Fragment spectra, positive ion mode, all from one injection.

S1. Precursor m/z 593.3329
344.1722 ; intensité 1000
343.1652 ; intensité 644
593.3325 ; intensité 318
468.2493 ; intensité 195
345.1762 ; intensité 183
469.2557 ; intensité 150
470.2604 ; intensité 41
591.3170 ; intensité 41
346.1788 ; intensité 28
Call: Likely formula C33H44N4O6 ([M+H]+, ion C33H45N4O6+). Class: Tetrapyrroles and derivatives. Estimated probability 0.73. It comes off at 4.1 min.
Structure candidates for C33H44N4O6 [M+H]+, most likely first: CCC1=C(C)C(Cc2[nH]c(C=C3N=C(CC4NC(=O)C(C)C4CC)C(C)=C3CCC(=O)O)c(CCC(=O)O)c2C)NC1=O (in silico): 0.16; something else: 0.84
Peak assignments: 343.1652 C19H23N2O4+; 344.1722 C19H24N2O4+•; 468.2493 C26H34N3O5+; 469.2557 C26H35N3O5+•; 593.3325 C33H45N4O6+ precursor

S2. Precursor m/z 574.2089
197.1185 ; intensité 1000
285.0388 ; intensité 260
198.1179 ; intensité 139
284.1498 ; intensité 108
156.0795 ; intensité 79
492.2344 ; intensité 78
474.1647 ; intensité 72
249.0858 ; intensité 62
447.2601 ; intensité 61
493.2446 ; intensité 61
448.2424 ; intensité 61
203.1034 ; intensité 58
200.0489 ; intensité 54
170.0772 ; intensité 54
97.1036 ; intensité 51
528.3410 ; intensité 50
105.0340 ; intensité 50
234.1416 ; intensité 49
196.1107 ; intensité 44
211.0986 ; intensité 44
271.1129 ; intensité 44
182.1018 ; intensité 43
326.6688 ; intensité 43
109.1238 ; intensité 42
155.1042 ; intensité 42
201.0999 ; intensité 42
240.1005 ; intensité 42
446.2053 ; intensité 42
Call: Best ion formula, uncertain: C23H37NNaO14+. This ion alone may not settle the call. It comes off at 4.1 min.

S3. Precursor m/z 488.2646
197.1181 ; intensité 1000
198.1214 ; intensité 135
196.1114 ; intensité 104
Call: Best ion formula, uncertain: C27H38NO7+. A better scan would help confirm this. It comes off at 4.6 min.

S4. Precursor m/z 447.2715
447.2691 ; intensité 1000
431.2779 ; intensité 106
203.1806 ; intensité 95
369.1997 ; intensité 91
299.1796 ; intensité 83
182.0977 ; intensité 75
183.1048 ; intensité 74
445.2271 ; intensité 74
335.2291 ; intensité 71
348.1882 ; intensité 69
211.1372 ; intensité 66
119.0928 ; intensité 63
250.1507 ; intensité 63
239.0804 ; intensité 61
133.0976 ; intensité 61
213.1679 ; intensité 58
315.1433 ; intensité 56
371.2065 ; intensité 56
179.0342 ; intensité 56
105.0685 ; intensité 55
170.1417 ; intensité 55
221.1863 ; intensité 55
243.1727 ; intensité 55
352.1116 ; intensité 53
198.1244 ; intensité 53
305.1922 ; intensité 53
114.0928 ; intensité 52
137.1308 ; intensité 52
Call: Best ion formula, uncertain: C24H40NaO6+. A better scan would help confirm this. It comes off at 4.7 min.

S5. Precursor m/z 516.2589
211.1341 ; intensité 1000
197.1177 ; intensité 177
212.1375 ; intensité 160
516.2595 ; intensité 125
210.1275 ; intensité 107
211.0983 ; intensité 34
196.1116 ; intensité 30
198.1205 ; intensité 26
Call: Best ion formula, uncertain: C28H38NO8+. A better scan would help confirm this. It comes off at 4.3 min.

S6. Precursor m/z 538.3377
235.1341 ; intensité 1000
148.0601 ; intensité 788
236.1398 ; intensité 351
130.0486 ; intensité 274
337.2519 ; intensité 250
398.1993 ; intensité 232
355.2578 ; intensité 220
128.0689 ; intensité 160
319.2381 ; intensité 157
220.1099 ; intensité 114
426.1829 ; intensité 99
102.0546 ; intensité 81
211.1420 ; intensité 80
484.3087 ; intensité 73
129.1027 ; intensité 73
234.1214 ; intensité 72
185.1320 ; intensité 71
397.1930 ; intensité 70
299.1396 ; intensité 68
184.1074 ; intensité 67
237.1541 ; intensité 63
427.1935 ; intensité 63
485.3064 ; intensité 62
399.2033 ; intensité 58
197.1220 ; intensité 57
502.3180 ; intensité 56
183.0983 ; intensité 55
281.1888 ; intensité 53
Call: Likely formula C29H47NO8 ([M+H]+, ion C29H48NO8+). It comes off at 4.4 min.

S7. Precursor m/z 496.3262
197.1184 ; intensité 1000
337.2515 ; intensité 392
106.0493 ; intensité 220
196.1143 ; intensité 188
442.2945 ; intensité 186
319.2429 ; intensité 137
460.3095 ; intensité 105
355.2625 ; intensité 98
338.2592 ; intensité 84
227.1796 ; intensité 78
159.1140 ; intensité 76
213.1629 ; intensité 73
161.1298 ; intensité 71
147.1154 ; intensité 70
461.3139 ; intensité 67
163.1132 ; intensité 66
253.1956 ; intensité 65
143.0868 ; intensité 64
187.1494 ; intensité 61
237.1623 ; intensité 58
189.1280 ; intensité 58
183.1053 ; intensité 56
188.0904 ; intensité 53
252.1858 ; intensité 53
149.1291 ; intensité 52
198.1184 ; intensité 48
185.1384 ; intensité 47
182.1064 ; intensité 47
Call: Likely formula C27H45NO7 ([M+H]+, ion C27H46NO7+). It comes off at 4.3 min.

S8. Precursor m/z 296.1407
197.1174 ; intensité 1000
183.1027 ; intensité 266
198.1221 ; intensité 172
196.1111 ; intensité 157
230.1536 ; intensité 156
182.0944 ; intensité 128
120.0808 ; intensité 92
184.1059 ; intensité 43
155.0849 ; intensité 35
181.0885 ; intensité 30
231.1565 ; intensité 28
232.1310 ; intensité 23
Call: Fragments with one fitting formula: 120.0808 C8H10N+. Tentative formulas, best first: C15H23NO3P+ 0.11. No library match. It comes off at 4.3 min.

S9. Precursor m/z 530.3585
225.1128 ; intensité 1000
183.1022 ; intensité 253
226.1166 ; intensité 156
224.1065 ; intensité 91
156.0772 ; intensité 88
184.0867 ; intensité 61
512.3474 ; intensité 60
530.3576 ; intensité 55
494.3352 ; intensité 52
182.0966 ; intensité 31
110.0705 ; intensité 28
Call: The ion is C30H48N3O5+. It comes off at 4.7 min.

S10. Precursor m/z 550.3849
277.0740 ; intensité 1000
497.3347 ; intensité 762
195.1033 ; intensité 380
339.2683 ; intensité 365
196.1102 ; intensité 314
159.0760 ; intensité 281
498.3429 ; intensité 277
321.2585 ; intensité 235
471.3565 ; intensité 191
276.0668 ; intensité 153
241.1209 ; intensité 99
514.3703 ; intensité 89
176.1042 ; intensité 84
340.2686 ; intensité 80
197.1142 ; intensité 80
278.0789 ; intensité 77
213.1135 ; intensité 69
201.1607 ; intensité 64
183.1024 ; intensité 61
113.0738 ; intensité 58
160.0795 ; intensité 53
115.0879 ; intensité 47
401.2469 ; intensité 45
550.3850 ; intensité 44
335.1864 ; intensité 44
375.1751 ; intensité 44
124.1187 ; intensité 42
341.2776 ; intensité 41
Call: The ion is C30H52N3O6+. It comes off at 5.1 min.

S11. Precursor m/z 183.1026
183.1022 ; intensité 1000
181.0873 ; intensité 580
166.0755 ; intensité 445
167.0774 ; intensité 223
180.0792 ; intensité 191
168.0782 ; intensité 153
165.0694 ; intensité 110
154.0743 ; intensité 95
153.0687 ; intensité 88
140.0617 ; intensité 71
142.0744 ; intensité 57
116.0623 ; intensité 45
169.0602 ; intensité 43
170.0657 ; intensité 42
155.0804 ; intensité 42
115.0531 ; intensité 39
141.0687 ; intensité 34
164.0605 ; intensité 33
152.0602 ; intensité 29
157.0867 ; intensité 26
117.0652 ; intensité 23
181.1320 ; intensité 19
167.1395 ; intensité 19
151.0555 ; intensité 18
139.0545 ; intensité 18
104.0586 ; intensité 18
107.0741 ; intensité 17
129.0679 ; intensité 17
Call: Mass differences fit NH3 to 166.0755. No formula scored well. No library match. It comes off at 4.1 min.

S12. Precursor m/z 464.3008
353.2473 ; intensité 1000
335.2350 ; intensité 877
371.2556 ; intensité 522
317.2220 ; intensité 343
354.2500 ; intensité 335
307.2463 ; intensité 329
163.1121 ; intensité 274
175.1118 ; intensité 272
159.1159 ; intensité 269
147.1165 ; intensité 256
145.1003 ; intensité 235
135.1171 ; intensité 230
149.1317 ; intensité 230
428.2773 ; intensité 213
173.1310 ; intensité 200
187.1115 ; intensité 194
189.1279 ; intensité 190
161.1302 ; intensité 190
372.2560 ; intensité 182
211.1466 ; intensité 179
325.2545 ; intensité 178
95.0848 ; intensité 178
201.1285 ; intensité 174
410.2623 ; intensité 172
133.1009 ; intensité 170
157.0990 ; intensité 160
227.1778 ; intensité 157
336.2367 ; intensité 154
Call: Likely formula C26H41NO6 ([M+H]+, ion C26H42NO6+). It comes off at 4.2 min.

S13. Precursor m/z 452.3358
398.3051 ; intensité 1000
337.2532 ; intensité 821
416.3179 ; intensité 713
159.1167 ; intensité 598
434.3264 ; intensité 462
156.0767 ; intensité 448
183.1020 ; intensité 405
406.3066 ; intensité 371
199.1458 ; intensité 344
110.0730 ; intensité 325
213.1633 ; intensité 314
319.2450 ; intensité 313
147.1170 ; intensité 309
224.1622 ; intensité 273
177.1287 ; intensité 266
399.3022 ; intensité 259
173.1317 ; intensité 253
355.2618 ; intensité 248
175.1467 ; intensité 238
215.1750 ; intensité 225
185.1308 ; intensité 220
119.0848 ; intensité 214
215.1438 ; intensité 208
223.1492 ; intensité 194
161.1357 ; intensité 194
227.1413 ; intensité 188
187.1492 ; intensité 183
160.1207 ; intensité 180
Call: Likely formula C26H45NO5 ([M+H]+, ion C26H46NO5+). It comes off at 4.4 min.

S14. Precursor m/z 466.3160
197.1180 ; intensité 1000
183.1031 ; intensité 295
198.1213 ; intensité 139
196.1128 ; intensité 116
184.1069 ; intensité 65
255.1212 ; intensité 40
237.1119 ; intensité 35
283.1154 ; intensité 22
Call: The ion is C26H44NO6+. A better scan would help confirm this. It comes off at 4.5 min.

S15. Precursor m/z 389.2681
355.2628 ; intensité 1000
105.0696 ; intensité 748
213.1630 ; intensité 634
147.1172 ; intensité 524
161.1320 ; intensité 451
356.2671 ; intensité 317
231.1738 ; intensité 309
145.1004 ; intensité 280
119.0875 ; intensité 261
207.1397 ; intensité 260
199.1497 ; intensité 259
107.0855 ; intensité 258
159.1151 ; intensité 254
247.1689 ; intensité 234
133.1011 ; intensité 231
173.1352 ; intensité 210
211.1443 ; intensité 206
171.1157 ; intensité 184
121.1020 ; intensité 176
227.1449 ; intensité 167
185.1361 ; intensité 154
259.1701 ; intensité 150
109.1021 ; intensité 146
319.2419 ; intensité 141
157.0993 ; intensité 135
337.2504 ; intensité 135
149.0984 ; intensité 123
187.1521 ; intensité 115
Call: The ion is C24H37O4+. It comes off at 5.2 min.

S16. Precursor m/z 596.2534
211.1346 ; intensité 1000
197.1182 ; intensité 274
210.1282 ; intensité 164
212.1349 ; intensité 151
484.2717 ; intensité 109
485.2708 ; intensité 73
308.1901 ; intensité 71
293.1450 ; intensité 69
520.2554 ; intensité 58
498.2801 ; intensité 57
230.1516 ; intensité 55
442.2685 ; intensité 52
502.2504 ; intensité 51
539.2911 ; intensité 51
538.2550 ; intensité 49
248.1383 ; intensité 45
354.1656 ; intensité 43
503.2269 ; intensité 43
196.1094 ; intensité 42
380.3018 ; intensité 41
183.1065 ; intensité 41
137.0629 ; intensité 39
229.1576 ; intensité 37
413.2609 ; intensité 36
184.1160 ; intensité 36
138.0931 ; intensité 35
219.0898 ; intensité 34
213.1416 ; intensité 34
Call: Likely formula C26H45NO10S2 ([M+H]+, ion C26H46NO10S2+). A better scan would help confirm this. Estimated probability 0.70. It comes off at 4.6 min.
Structure candidates for C26H45NO10S2 [M+H]+, most likely first: 3-Sulfocholyltaurine, CC(CCC(=O)NCCS(=O)(=O)O)C1CCC2C3C(O)CC4CC(OS(=O)(=O)O)CCC4(C)C3CC(O)C12C: 0.15; CC(CCC(=O)NCCS(=O)(=O)O)C1CCC2C3C(OS(=O)(=O)O)CC4CC(O)CCC4(C)C3CC(O)C12C: 0.07; something else: 0.78
Peak assignments: 210.1282 C15H16N+; 211.1346 C15H17N+•; 484.2717 C25H42NO6S+; 520.2554 C24H42NO9S+ (loss of C2H4OS)

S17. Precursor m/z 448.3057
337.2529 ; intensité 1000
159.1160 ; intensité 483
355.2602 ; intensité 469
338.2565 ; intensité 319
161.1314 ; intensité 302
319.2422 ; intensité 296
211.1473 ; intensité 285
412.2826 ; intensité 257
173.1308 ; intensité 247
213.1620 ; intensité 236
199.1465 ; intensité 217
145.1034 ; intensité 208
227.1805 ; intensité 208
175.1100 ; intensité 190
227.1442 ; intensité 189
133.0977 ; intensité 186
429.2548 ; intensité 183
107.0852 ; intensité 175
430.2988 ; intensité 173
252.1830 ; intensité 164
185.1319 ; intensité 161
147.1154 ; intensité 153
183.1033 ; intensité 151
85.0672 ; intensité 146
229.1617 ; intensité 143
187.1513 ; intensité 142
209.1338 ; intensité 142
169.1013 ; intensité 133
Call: The ion is C26H42NO5+. A better scan would help confirm this. It comes off at 4.5 min.

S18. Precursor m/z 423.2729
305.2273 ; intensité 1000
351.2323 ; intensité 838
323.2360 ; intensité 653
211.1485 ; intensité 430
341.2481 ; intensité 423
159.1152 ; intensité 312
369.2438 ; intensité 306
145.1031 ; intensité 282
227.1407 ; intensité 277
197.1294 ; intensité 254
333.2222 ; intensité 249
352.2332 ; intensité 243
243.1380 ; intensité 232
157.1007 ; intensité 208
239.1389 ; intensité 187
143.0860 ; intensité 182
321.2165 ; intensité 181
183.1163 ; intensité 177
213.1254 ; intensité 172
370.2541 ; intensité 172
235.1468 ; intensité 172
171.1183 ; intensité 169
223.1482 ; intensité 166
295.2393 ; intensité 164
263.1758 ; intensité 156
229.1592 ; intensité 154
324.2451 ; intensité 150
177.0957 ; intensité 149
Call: Likely formula C24H38O6 ([M+H]+, ion C24H39O6+). It comes off at 4.1 min.

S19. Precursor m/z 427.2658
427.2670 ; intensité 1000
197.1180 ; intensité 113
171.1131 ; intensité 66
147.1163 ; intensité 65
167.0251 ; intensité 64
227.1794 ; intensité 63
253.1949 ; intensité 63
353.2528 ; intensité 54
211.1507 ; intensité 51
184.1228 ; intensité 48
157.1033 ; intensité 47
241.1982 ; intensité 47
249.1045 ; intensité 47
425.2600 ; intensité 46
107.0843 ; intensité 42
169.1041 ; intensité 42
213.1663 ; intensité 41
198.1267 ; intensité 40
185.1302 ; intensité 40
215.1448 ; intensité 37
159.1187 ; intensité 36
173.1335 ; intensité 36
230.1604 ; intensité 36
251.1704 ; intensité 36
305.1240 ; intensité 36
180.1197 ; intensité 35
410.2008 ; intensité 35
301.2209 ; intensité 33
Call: Fragments with one fitting formula: 171.1131 C8H15N2O2+, 147.1163 C11H15+. No formula scored well. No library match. It comes off at 4.6 min.

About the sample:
Species: Mus musculus
Instrument: impact
Extract: methanol-water (1:1)
Health: healthy
Material: caecum tissue
Method: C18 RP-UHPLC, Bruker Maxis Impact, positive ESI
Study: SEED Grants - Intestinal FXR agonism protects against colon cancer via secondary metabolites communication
Tags: SEED Grants, Mouse, GNPS, Metabolomics
